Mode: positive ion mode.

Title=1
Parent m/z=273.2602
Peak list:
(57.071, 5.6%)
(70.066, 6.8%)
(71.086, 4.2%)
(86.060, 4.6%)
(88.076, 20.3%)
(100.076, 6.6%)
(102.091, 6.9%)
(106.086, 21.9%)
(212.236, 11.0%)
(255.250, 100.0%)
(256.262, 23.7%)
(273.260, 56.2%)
The ion is C16H34NO2+. The selected precursor is its M+1 isotope peak. Eluted at 620 s. CE 30.

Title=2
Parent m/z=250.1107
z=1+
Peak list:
(69.070, 12.7%) (C5H9+)
(182.049, 100.0%) (C6H8N5S+ (C5H8 lost))
(183.052, 5.0%)
(194.049, 14.0%) (C7H8N5S+ (C4H8 lost))
(250.111, 78.0%) (precursor)
[M+H]+ of C11H15N5S; best candidate, uncertain: N-(3-methylbut-2-enyl)-2-methylsulfanyl-7H-purin-6-amine, CSc1nc(NCC=C(C)C)c2[nH]cnc2n1. (p = 0.62). Eluted at 630 s. CE 30.
Chance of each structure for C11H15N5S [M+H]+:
- N-(3-methylbut-2-enyl)-2-methylsulfanyl-7H-purin-6-amine, CSc1nc(NCC=C(C)C)c2[nH]cnc2n1 62%
- other 38%

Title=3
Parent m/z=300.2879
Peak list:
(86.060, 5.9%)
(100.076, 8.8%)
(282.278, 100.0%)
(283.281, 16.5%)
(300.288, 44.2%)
The ion is C18H38NO2+. Eluted at 647 s. CE 30.

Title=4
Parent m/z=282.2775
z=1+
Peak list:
(56.050, 4.9%) (C3H6N+)
(57.071, 6.6%) (C4H9+)
(69.070, 9.5%) (C5H9+)
(81.070, 6.8%) (C6H9+)
(83.086, 10.2%) (C6H11+)
(95.086, 6.6%) (C7H11+)
(97.101, 7.9%) (C7H13+)
(121.101, 4.4%) (C9H13+)
(135.116, 4.5%) (C10H15+)
(247.240, 5.0%)
(252.267, 9.2%) (C17H34N+ (CH2O lost))
(264.268, 7.3%) (C18H34N+ (H2O lost))
(265.249, 4.7%)
(282.278, 100.0%) (precursor)
C18H36NO+; most likely C18H35NO as [M+H]+. No structure assigned. Likely class: Fatty Acyls. (p = 0.70). Eluted at 653 s. CE 30.

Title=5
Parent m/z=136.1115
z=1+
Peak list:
(67.055, 1.6%) (C5H7+ (C4H7N lost))
(81.070, 2.7%) (C6H9+ (C3H5N lost))
(91.054, 3.4%) (C7H7+ (C2H7N lost))
(93.070, 1.4%) (C7H9+ (C2H5N lost))
(94.040, 2.1%)
(95.049, 0.7%)
(95.086, 3.3%) (C7H11+ (C2H3N lost))
(109.010, 1.6%)
(109.065, 1.4%)
(110.035, 1.6%)
(119.035, 2.5%)
(121.088, 3.6%) (C8H11N+•)
(136.112, 100.0%) (precursor)
Ion formula probably C9H14N+. (p = 0.84). Eluted at 684 s. CE 30.

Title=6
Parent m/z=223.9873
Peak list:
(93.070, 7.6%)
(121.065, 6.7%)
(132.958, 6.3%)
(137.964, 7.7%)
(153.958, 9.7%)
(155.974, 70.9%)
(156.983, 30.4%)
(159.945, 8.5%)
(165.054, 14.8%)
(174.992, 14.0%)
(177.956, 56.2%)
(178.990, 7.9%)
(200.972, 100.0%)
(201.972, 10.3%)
Reads as inorganic or metal-containing ion. (p = 0.80). Eluted at 689 s. CE 30.

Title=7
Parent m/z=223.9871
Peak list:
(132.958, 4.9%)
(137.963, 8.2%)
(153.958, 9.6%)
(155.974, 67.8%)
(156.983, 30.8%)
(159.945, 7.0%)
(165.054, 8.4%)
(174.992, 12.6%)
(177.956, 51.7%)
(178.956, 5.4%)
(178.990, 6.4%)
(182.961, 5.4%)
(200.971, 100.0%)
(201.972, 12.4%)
Reads as inorganic or metal-containing ion. (p = 0.80). Eluted at 721 s. CE 30.

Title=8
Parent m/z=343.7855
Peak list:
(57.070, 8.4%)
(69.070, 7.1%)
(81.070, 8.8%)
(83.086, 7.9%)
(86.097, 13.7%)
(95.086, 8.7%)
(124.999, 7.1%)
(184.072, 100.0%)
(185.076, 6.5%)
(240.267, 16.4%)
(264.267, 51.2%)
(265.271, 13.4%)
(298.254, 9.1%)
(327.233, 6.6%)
Low-mass fragments fit 95.086 C7H11+, 86.097 C5H12N+, 83.086 C6H11+, 81.070 C6H9+, 69.070 C5H9+. The spectrum may be mixed. Eluted at 728 s. CE 30.

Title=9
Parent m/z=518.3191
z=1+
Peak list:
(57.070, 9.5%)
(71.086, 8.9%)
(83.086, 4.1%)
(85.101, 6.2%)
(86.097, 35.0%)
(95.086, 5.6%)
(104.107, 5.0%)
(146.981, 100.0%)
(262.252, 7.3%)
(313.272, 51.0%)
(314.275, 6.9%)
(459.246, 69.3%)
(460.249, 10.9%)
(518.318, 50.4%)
Low-mass fragments fit 104.107 C5H14NO+, 95.086 C7H11+, 86.097 C5H12N+, 85.101 C6H13+, 71.086 C5H11+. Possible markers: 86.097 (leucine or isoleucine immonium). Eluted at 752 s. CE 30.

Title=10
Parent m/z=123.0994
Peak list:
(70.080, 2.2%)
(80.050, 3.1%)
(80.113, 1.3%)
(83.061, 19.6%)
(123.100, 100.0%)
Ion formula probably C8H12N+. The selected precursor is its M+1 isotope peak. The spectrum may be mixed. Eluted at 756 s. CE 30.

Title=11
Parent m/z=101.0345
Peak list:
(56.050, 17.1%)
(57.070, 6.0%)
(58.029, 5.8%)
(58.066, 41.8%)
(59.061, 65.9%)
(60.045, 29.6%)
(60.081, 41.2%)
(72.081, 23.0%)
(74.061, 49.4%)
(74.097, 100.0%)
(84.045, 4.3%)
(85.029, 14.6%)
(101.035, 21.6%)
Unassigned. Eluted at 778 s. CE 30.

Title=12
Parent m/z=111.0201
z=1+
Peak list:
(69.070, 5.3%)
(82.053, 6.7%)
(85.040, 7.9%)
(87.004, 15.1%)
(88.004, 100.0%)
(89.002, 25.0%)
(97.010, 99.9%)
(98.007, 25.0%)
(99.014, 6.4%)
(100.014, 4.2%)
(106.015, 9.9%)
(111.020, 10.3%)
Unassigned. Eluted at 779 s. CE 30.

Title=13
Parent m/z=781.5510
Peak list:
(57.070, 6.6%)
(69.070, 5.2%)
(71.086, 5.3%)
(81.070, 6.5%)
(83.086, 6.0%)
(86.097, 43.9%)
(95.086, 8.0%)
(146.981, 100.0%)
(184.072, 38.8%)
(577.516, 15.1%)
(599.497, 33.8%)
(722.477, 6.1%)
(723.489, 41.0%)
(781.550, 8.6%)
Ion formula probably C44H79NO8P+. The selected precursor is its M+1 isotope peak. Eluted at 794 s. CE 30.

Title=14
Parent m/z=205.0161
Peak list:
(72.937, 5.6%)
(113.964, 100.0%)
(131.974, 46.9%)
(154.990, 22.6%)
Reads as inorganic or metal-containing ion. (p = 0.80). Eluted at 810 s. CE 30.

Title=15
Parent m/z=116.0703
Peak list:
(60.045, 4.5%) (C2H6NO+ (C3H4O lost))
(70.066, 100.0%) (C4H8N+ (CH2O2 lost))
(72.045, 5.8%) (C3H6NO+ (C2H4O lost))
(74.938, 41.4%)
(88.076, 7.3%) (C4H10NO+ (CO lost))
(92.948, 28.5%)
(110.959, 6.0%)
(116.070, 35.0%) (precursor)
[M+H]+ of C5H9NO2; probably Proline, O=C(O)C1CCCN1 or a near isomer. Likely class: Carboxylic acids and derivatives. (p = 0.85). Eluted at 833 s. CE 30.
Chance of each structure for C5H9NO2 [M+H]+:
- Proline, O=C(O)C1CCCN1 47%
- other 53%

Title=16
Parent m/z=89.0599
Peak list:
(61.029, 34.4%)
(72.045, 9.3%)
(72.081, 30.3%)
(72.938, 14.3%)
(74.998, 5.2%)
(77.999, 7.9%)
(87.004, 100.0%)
Neutral losses: C2H4 to 61.029. The spectrum may be mixed. Eluted at 855 s. CE 30.

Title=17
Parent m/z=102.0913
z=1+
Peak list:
(56.050, 8.7%) (C3H6N+ (C2H6O lost))
(57.034, 16.4%) (C3H5O+ (C2H7N lost))
(57.070, 4.3%) (C4H9+ (CH3NO lost))
(60.045, 95.1%) (C2H6NO+ (C3H6 lost))
(74.060, 15.3%) (C3H8NO+ (C2H4 lost))
(84.045, 14.0%)
(84.081, 4.2%) (C5H10N+ (H2O lost))
(84.960, 4.4%)
(85.029, 100.0%)
(102.091, 57.8%) (precursor)
The ion is C5H12NO+. (p = 0.90) The spectrum may be mixed. Eluted at 889 s. CE 30.

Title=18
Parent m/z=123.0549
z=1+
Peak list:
(53.039, 0.5%) (C4H5+ (C2H2N2O lost))
(67.055, 1.0%) (C5H7+ (CN2O lost))
(68.050, 1.0%) (C4H6N+ (C2HNO lost))
(79.054, 1.4%)
(80.050, 12.3%) (C5H6N+ (HNCO lost))
(81.053, 0.5%)
(81.070, 1.1%)
(95.049, 5.8%)
(96.044, 6.8%) (C5H6NO+ (HCN lost))
(106.029, 1.0%) (C6H4NO+ (NH3 lost))
(112.039, 1.9%)
(123.055, 100.0%) (precursor)
[M+H]+ of C6H6N2O; a weak lead is Nicotinamide, NC(=O)c1cccnc1 or something close to it. Likely class: Pyridines and derivatives. (p = 0.67). Eluted at 900 s. CE 30.
Chance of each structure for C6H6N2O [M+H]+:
- Nicotinamide, NC(=O)c1cccnc1 41%
- other 59%

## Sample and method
Source: Homo sapiens
Treatment: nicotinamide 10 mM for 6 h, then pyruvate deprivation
Method: positive mode, HSS T3 reversed phase
Genotype: SIRT3 knockdown (shSIRT3)
Strain: RKO
Material: colorectal cancer cells
Time: 72 h pyruvate deprivation
Study: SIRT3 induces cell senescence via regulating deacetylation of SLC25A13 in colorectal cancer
